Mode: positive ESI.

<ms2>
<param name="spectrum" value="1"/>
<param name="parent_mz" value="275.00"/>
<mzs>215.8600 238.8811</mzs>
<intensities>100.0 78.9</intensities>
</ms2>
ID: Likely inorganic or metal-containing ion. A better scan would help confirm this. Retention 0.3 min.

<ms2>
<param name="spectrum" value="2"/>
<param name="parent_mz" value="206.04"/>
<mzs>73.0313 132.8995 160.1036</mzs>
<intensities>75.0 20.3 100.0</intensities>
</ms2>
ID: Likely inorganic or metal-containing ion. A better scan would help confirm this. Retention 0.4 min.

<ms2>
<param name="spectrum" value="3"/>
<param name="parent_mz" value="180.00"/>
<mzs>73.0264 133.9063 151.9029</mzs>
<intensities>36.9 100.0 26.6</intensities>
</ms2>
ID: Likely inorganic or metal-containing ion. A better scan would help confirm this. Retention 0.4 min.

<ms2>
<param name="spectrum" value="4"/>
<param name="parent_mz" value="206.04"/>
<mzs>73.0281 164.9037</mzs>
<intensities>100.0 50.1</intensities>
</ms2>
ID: Likely inorganic or metal-containing ion. A better scan would help confirm this. Retention 0.4 min.

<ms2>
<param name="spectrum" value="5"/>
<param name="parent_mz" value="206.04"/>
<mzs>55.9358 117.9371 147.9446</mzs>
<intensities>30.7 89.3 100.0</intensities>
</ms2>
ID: Likely inorganic or metal-containing ion. A better scan would help confirm this. Retention 0.4 min.

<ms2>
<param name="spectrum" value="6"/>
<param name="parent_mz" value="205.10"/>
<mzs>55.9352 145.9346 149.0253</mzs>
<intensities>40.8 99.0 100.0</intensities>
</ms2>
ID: Likely inorganic or metal-containing ion. A better scan would help confirm this. Retention 0.5 min.

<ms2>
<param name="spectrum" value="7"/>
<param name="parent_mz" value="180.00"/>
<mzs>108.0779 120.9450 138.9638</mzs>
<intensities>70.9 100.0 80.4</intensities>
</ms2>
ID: Likely inorganic or metal-containing ion. A better scan would help confirm this. Retention 0.5 min.

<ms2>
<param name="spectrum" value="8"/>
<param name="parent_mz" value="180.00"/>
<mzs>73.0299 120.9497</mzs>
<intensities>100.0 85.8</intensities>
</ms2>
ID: Likely inorganic or metal-containing ion. A better scan would help confirm this. Retention 0.6 min.

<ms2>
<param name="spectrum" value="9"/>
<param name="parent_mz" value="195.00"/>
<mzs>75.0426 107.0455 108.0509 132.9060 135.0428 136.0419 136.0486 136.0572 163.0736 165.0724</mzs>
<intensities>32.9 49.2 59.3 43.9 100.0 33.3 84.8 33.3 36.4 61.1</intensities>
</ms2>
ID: Likely inorganic or metal-containing ion. A better scan would help confirm this. Retention 0.6 min.

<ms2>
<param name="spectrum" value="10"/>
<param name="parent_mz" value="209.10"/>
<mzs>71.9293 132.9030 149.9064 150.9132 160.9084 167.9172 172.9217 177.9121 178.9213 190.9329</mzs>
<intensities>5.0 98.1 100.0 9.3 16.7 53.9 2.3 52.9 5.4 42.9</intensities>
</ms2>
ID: Likely inorganic or metal-containing ion. Retention 0.6 min.

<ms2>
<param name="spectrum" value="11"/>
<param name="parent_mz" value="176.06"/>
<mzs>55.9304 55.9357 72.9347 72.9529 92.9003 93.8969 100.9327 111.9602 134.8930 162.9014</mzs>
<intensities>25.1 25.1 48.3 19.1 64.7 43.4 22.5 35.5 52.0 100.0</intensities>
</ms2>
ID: Likely inorganic or metal-containing ion. A better scan would help confirm this. Retention 0.6 min.

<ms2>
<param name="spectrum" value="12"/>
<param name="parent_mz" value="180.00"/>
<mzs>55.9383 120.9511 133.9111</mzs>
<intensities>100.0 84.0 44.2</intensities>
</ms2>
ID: Likely inorganic or metal-containing ion. A better scan would help confirm this. Retention 0.6 min.

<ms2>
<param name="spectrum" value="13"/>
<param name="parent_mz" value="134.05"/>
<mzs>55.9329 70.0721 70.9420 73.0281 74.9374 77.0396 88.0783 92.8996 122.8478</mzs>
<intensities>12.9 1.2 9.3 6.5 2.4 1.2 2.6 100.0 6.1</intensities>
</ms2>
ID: Likely inorganic or metal-containing ion. Retention 0.7 min.

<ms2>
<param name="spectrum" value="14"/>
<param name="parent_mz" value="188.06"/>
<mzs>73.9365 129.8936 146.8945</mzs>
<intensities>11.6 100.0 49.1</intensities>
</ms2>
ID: Likely inorganic or metal-containing ion. A better scan would help confirm this. Retention 0.7 min.

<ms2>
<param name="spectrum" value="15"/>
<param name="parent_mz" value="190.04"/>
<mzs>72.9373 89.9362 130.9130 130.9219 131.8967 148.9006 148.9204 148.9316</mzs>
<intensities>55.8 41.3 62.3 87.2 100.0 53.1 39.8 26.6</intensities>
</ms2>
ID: Likely inorganic or metal-containing ion. A better scan would help confirm this. Retention 0.7 min.

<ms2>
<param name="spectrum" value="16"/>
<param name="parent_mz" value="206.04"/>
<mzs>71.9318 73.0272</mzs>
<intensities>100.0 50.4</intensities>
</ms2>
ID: Likely inorganic or metal-containing ion. A better scan would help confirm this. Retention 0.7 min.

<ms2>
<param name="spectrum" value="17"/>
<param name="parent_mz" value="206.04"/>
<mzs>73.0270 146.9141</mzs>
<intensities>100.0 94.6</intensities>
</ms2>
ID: Likely inorganic or metal-containing ion. A better scan would help confirm this. Retention 0.8 min.

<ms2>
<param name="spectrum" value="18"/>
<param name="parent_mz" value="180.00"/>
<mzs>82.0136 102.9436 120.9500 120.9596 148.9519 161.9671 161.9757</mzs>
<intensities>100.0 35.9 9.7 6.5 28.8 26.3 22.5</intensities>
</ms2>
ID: Likely inorganic or metal-containing ion. A better scan would help confirm this. Retention 0.9 min.

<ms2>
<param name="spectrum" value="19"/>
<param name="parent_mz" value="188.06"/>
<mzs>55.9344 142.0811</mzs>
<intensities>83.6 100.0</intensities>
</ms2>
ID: Likely inorganic or metal-containing ion. A better scan would help confirm this. Retention 0.9 min.

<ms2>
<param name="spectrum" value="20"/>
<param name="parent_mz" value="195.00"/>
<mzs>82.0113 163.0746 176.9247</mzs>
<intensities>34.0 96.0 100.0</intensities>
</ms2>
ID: Likely inorganic or metal-containing ion. A better scan would help confirm this. Retention 0.9 min.

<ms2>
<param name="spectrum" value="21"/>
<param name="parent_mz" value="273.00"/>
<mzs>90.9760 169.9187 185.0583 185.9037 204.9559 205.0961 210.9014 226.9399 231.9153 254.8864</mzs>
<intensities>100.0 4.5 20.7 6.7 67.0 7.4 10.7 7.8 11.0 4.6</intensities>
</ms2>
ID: Likely inorganic or metal-containing ion. Retention 0.9 min.

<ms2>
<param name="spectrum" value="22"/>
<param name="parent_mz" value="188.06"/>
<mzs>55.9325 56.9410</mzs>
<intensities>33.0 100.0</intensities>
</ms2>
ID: Likely inorganic or metal-containing ion. A better scan would help confirm this. Retention 0.9 min.

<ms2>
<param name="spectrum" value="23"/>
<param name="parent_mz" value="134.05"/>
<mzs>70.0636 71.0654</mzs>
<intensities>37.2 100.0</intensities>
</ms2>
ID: Likely inorganic or metal-containing ion. A better scan would help confirm this. Retention 1.0 min.

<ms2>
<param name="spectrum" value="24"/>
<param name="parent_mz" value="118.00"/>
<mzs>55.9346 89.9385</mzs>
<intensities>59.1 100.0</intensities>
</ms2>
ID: Likely inorganic or metal-containing ion. A better scan would help confirm this. Retention 1.0 min.

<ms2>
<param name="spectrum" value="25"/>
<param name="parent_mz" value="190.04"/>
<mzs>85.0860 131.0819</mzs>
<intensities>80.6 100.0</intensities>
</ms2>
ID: Likely inorganic or metal-containing ion. A better scan would help confirm this. Retention 1.0 min.

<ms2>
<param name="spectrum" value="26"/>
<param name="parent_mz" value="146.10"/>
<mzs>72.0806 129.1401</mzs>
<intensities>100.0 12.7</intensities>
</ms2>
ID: Likely inorganic or metal-containing ion. A better scan would help confirm this. Retention 1.0 min.

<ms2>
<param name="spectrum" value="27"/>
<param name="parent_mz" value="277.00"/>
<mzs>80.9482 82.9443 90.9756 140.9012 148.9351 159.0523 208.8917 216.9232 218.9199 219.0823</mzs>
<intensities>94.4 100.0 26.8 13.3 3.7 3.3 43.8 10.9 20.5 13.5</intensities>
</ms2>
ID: Likely inorganic or metal-containing ion. Retention 1.0 min.

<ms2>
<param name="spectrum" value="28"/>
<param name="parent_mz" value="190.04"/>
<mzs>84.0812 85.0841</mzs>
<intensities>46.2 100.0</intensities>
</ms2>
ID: Likely inorganic or metal-containing ion. A better scan would help confirm this. Retention 1.0 min.

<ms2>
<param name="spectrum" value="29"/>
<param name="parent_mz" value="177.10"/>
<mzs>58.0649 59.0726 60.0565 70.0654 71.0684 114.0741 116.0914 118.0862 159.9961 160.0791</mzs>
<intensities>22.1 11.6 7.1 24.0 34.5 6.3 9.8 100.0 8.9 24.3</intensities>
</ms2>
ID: Likely inorganic or metal-containing ion. A better scan would help confirm this. Retention 1.1 min.

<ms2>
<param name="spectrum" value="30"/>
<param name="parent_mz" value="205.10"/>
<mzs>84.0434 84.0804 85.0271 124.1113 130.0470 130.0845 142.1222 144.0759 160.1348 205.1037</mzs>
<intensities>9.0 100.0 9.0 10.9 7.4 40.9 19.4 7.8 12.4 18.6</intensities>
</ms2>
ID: Likely inorganic or metal-containing ion. A better scan would help confirm this. Retention 1.1 min.

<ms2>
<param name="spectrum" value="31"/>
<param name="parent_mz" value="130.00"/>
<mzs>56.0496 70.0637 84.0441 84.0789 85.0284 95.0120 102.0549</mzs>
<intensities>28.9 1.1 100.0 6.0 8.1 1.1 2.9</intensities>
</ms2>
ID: Likely inorganic or metal-containing ion. A better scan would help confirm this. Retention 1.1 min.

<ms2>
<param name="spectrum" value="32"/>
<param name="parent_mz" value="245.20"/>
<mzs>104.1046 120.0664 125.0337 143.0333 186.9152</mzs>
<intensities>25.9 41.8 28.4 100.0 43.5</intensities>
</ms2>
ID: Likely inorganic or metal-containing ion. A better scan would help confirm this. Retention 1.1 min.

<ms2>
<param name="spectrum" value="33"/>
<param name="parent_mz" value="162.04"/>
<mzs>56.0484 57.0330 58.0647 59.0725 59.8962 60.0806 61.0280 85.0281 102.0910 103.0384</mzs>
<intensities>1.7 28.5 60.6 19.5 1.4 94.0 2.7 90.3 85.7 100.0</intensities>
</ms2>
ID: Fragments with one fitting formula: 85.0281 C4H5O2+, 58.0647 C3H8N+, 57.0330 C3H5O+. Retention 1.1 min.

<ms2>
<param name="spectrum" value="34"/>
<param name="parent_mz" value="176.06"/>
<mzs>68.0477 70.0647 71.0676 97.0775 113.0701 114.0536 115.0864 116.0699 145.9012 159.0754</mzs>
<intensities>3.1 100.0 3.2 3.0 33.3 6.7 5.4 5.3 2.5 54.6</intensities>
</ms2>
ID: Likely inorganic or metal-containing ion. A better scan would help confirm this. Retention 1.1 min.

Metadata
Sample origin: Mus musculus
MS platform: ABI Sciex 5600 TripleTOF
Study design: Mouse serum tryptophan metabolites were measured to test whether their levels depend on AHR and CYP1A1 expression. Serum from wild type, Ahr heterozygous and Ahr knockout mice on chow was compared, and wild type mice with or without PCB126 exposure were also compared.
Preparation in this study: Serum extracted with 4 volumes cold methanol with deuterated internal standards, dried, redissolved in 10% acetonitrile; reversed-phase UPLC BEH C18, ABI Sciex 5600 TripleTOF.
Material: serum
Genotype: Ahr heterozygous (Ahr+/-)
Treatment: none (chow diet)
Sample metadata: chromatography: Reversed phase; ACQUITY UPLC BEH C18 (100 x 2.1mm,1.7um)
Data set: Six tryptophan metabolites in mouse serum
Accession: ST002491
